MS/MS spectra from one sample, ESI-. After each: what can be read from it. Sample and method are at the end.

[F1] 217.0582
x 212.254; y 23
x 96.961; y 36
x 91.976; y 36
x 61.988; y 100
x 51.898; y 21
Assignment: Best ion formula, uncertain: C7H13N4S2-. A better scan would help confirm this. Much of the strong signal is not assigned to this ion. RT = 964 s CE 53.

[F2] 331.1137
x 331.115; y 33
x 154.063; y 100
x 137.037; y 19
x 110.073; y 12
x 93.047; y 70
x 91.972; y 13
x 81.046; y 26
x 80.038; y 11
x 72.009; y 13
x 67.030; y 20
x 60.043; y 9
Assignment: Best ion formula, uncertain: C12H16N6NaO4-. Another ion of the same compound would help confirm this. RT = 964 s CE 53.
Assigned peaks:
  331.115 precursor
  110.073 C5H8N3-
  93.047 C5H5N2-
  81.046 C4H5N2-
  80.038 C4H4N2-•
  72.009 C2H2NO2-
  67.030 C3H3N2-

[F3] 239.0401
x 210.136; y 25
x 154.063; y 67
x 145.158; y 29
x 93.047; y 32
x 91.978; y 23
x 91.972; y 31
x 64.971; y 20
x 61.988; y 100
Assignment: Best ion formula, uncertain: C7H12N4NaS2-. Another ion of the same compound would help confirm this. Much of the strong signal is not assigned to this ion. RT = 964 s CE 53.

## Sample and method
Organism: Rattus norvegicus
MS platform: Thermo Q Exactive Orbitrap
Time: 3 weeks treatment
Health: control (group housed)
Material: serum
Treatment: fluoxetine
Dose: 15 mg/kg/day
Sample metadata: group: Control
Title: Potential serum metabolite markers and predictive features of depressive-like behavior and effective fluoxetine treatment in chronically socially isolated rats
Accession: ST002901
